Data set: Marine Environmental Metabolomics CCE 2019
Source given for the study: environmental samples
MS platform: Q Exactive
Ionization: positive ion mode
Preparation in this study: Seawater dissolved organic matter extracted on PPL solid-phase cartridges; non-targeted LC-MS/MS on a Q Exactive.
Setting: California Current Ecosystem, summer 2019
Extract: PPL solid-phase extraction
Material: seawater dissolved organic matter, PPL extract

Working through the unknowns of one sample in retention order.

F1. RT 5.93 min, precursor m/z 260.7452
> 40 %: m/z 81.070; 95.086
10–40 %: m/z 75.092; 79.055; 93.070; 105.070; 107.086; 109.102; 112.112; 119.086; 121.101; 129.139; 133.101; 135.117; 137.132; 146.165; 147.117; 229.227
No annotation.

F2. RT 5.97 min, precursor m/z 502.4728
> 40 %: m/z 292.263 [C19H34NO+]; 502.473 [C32H60N3O+ (precursor)]
10–40 %: m/z 81.070 [C6H9+]; 84.081 [C5H10N+]; 95.086 [C7H11+]; 109.102 [C8H13+]; 112.112 [C7H14N+]; 129.139 [C7H17N2+]; 211.217 [C13H27N2+]; 265.264 [C17H33N2+]
≤ 10 %: m/z 75.092 [C3H11N2+]; 93.070 [C7H9+]; 107.086 [C8H11+]; 119.086 [C9H11+]; 121.101 [C9H13+]; 133.101 [C10H13+]; 147.117 [C11H15+]; 203.179 [C15H23+]
Best ion formula, uncertain: C32H60N3O+. (p = 0.53)

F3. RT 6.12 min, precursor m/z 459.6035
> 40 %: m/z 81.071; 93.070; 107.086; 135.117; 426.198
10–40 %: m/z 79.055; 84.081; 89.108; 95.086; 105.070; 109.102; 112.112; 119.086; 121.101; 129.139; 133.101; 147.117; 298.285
Low-mass fragments fit 147.117 C11H15+, 135.117 C10H15+, 133.101 C10H13+, 129.139 C7H17N2+, 121.101 C9H13+, 119.086 C9H11+, 112.112 C7H14N+, 109.102 C8H13+, 107.086 C8H11+, 105.070 C8H9+, 95.086 C7H11+, 93.070 C7H9+, 89.108 C4H13N2+, 84.081 C5H10N+, 81.071 C6H9+, 79.055 C6H7+.

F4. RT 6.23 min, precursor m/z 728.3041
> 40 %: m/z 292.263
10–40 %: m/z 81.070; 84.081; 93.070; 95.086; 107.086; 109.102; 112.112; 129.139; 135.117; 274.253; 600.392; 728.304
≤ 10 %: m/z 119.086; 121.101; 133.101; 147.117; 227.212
Low-mass fragments fit 147.117 C11H15+, 135.117 C10H15+, 133.101 C10H13+, 129.139 C7H17N2+, 121.101 C9H13+, 119.086 C9H11+, 112.112 C7H14N+, 109.102 C8H13+, 107.086 C8H11+, 95.086 C7H11+, 93.070 C7H9+, 84.081 C5H10N+, 81.070 C6H9+.

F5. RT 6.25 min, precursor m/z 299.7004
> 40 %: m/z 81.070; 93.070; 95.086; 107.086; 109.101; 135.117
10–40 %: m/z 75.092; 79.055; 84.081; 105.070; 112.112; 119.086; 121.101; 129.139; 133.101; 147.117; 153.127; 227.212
Low-mass fragments fit 95.086 C7H11+, 93.070 C7H9+, 84.081 C5H10N+, 81.070 C6H9+, 79.055 C6H7+, 75.092 C3H11N2+.

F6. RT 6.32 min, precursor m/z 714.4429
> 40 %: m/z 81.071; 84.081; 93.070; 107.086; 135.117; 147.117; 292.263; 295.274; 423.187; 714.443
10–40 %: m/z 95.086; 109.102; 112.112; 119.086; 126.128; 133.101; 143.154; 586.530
Low-mass fragments fit 147.117 C11H15+, 143.154 C8H19N2+, 135.117 C10H15+, 133.101 C10H13+, 126.128 C8H16N+, 119.086 C9H11+, 112.112 C7H14N+, 109.102 C8H13+, 107.086 C8H11+, 95.086 C7H11+, 93.070 C7H9+, 84.081 C5H10N+, 81.071 C6H9+. Formula candidates: C38H60N5O8+, score 0.11.

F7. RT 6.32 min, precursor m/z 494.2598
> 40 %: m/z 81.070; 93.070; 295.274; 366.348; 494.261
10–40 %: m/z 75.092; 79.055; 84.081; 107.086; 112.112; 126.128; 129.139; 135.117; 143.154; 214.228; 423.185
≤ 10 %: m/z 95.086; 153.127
Low-mass fragments fit 153.127 C10H17O+, 143.154 C8H19N2+, 135.117 C10H15+, 129.139 C7H17N2+, 126.128 C8H16N+, 112.112 C7H14N+, 107.086 C8H11+, 95.086 C7H11+, 93.070 C7H9+, 84.081 C5H10N+, 81.070 C6H9+, 79.055 C6H7+, 75.092 C3H11N2+.

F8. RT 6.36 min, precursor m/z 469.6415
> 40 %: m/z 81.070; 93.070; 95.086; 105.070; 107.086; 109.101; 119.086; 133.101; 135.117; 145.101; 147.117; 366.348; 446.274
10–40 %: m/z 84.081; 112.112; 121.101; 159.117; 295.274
Low-mass fragments fit 147.117 C11H15+, 145.101 C11H13+, 135.117 C10H15+, 133.101 C10H13+, 121.101 C9H13+, 119.086 C9H11+, 112.112 C7H14N+, 109.101 C8H13+, 107.086 C8H11+, 105.070 C8H9+, 95.086 C7H11+, 93.070 C7H9+, 84.081 C5H10N+, 81.070 C6H9+.

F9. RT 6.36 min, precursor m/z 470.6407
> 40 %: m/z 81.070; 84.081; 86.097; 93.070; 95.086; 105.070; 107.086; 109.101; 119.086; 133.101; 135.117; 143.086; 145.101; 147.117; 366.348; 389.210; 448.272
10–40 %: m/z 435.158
Low-mass fragments fit 147.117 C11H15+, 145.101 C11H13+, 143.086 C11H11+, 135.117 C10H15+, 133.101 C10H13+, 119.086 C9H11+, 109.101 C8H13+, 107.086 C8H11+, 105.070 C8H9+, 95.086 C7H11+, 93.070 C7H9+, 86.097 C5H12N+, 84.081 C5H10N+, 81.070 C6H9+.

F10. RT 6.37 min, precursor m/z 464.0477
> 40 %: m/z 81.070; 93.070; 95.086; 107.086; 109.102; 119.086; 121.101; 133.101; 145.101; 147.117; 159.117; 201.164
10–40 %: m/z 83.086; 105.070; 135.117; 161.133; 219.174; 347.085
Low-mass fragments fit 161.133 C12H17+, 159.117 C12H15+, 147.117 C11H15+, 145.101 C11H13+, 135.117 C10H15+, 133.101 C10H13+, 121.101 C9H13+, 119.086 C9H11+, 109.102 C8H13+, 107.086 C8H11+, 105.070 C8H9+, 95.086 C7H11+, 93.070 C7H9+, 83.086 C6H11+, 81.070 C6H9+.

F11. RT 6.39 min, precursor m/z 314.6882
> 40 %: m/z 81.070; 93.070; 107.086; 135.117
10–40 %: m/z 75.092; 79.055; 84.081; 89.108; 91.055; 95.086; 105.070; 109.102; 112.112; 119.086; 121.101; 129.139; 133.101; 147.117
Low-mass fragments fit 112.112 C7H14N+, 109.102 C8H13+, 107.086 C8H11+, 105.070 C8H9+, 95.086 C7H11+, 93.070 C7H9+, 91.055 C7H7+, 89.108 C4H13N2+, 84.081 C5H10N+, 81.070 C6H9+, 79.055 C6H7+, 75.092 C3H11N2+.

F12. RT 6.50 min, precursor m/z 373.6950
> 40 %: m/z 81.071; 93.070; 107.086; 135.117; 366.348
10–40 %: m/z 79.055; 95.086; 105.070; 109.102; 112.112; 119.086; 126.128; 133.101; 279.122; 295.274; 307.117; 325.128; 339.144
Low-mass fragments fit 135.117 C10H15+, 133.101 C10H13+, 126.128 C8H16N+, 119.086 C9H11+, 112.112 C7H14N+, 109.102 C8H13+, 107.086 C8H11+, 105.070 C8H9+, 95.086 C7H11+, 93.070 C7H9+, 81.071 C6H9+, 79.055 C6H7+.

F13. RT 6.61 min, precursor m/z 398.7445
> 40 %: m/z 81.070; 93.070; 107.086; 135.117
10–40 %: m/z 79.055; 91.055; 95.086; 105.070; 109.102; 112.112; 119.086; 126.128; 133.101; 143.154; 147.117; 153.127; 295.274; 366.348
Low-mass fragments fit 153.127 C10H17O+, 147.117 C11H15+, 143.154 C8H19N2+, 135.117 C10H15+, 133.101 C10H13+, 126.128 C8H16N+, 119.086 C9H11+, 112.112 C7H14N+, 109.102 C8H13+, 107.086 C8H11+, 105.070 C8H9+, 95.086 C7H11+, 93.070 C7H9+, 91.055 C7H7+, 81.070 C6H9+, 79.055 C6H7+.

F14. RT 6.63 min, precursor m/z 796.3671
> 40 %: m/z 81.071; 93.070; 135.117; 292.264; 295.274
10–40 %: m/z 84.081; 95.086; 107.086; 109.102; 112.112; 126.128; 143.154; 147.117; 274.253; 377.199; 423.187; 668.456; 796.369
Low-mass fragments fit 147.117 C11H15+, 143.154 C8H19N2+, 135.117 C10H15+, 126.128 C8H16N+, 112.112 C7H14N+, 109.102 C8H13+, 107.086 C8H11+, 95.086 C7H11+, 93.070 C7H9+, 84.081 C5H10N+, 81.071 C6H9+.

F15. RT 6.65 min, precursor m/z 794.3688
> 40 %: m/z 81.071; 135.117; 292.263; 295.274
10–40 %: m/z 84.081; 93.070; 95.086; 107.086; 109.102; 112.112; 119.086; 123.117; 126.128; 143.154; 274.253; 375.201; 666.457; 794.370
Low-mass fragments fit 143.154 C8H19N2+, 135.117 C10H15+, 126.128 C8H16N+, 123.117 C9H15+, 119.086 C9H11+, 112.112 C7H14N+, 109.102 C8H13+, 107.086 C8H11+, 95.086 C7H11+, 93.070 C7H9+, 84.081 C5H10N+, 81.071 C6H9+.

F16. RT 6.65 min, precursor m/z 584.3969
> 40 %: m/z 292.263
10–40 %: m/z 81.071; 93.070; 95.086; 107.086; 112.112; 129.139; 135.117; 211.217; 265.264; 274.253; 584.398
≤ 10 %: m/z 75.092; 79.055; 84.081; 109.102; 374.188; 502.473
Low-mass fragments fit 135.117 C10H15+, 129.139 C7H17N2+, 112.112 C7H14N+, 109.102 C8H13+, 107.086 C8H11+, 95.086 C7H11+, 93.070 C7H9+, 84.081 C5H10N+, 81.071 C6H9+, 75.092 C3H11N2+.

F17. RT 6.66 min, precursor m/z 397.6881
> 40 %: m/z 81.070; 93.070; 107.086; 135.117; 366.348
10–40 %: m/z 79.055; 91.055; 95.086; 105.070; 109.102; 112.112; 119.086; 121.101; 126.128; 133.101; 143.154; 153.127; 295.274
Low-mass fragments fit 153.127 C10H17O+, 143.154 C8H19N2+, 135.117 C10H15+, 133.101 C10H13+, 126.128 C8H16N+, 121.101 C9H13+, 119.086 C9H11+, 112.112 C7H14N+, 109.102 C8H13+, 107.086 C8H11+, 105.070 C8H9+, 95.086 C7H11+, 93.070 C7H9+, 91.055 C7H7+, 81.070 C6H9+, 79.055 C6H7+.

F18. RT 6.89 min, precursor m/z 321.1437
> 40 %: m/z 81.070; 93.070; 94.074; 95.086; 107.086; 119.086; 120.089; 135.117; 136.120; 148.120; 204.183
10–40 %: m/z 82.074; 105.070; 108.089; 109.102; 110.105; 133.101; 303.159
Low-mass fragments fit 135.117 C10H15+, 133.101 C10H13+, 119.086 C9H11+, 109.102 C8H13+, 107.086 C8H11+, 105.070 C8H9+, 95.086 C7H11+, 93.070 C7H9+, 81.070 C6H9+.

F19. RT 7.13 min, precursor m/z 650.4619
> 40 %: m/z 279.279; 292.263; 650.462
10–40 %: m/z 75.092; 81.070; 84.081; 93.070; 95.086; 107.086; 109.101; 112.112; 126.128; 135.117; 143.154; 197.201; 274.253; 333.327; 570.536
Low-mass fragments fit 143.154 C8H19N2+, 135.117 C10H15+, 126.128 C8H16N+, 112.112 C7H14N+, 109.101 C8H13+, 107.086 C8H11+, 95.086 C7H11+, 93.070 C7H9+, 84.081 C5H10N+, 81.070 C6H9+, 75.092 C3H11N2+.

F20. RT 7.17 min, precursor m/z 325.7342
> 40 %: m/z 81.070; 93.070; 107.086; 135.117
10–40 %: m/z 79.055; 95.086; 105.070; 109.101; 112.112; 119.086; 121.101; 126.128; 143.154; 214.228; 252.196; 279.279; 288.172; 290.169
Low-mass fragments fit 121.101 C9H13+, 119.086 C9H11+, 112.112 C7H14N+, 109.101 C8H13+, 107.086 C8H11+, 105.070 C8H9+, 95.086 C7H11+, 93.070 C7H9+, 81.070 C6H9+, 79.055 C6H7+.

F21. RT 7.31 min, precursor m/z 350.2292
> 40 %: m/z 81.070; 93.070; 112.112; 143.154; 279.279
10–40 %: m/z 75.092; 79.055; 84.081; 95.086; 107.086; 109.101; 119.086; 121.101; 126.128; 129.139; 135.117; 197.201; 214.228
Low-mass fragments fit 143.154 C8H19N2+, 135.117 C10H15+, 129.139 C7H17N2+, 126.128 C8H16N+, 121.101 C9H13+, 119.086 C9H11+, 112.112 C7H14N+, 109.101 C8H13+, 107.086 C8H11+, 95.086 C7H11+, 93.070 C7H9+, 84.081 C5H10N+, 81.070 C6H9+, 79.055 C6H7+, 75.092 C3H11N2+.

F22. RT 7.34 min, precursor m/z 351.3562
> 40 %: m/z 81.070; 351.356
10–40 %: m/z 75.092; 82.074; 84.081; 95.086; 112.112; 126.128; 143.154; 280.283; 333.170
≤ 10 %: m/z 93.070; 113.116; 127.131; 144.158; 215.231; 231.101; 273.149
Tentatively CC(C)=CCCC(C)=CCCC(C)=CCNCCCNCCCCN or a related isomer (C22H43N3, [M+H]+). What was isolated is the M+1 isotope of that ion. (p = 0.51)

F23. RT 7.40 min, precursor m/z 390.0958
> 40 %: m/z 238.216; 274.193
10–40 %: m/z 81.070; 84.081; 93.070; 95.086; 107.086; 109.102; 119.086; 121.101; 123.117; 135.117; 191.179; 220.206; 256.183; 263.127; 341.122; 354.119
Precursor loses HCl to 354.119. Low-mass fragments fit 135.117 C10H15+, 123.117 C9H15+, 121.101 C9H13+, 119.086 C9H11+, 109.102 C8H13+, 107.086 C8H11+, 95.086 C7H11+, 93.070 C7H9+, 84.081 C5H10N+, 81.070 C6H9+.

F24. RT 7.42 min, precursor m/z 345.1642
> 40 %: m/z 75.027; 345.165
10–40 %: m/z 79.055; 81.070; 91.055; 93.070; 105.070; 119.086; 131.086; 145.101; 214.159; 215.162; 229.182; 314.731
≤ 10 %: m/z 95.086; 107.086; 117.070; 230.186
Low-mass fragments fit 145.101 C11H13+, 131.086 C10H11+, 119.086 C9H11+, 117.070 C9H9+, 107.086 C8H11+, 105.070 C8H9+, 95.086 C7H11+, 93.070 C7H9+, 91.055 C7H7+, 81.070 C6H9+, 79.055 C6H7+.

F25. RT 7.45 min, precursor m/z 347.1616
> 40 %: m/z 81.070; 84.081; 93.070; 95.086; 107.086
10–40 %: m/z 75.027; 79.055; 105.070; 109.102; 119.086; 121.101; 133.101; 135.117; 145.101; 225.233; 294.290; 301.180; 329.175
Low-mass fragments fit 145.101 C11H13+, 135.117 C10H15+, 133.101 C10H13+, 121.101 C9H13+, 119.086 C9H11+, 109.102 C8H13+, 107.086 C8H11+, 105.070 C8H9+, 95.086 C7H11+, 93.070 C7H9+, 84.081 C5H10N+, 81.070 C6H9+, 79.055 C6H7+.
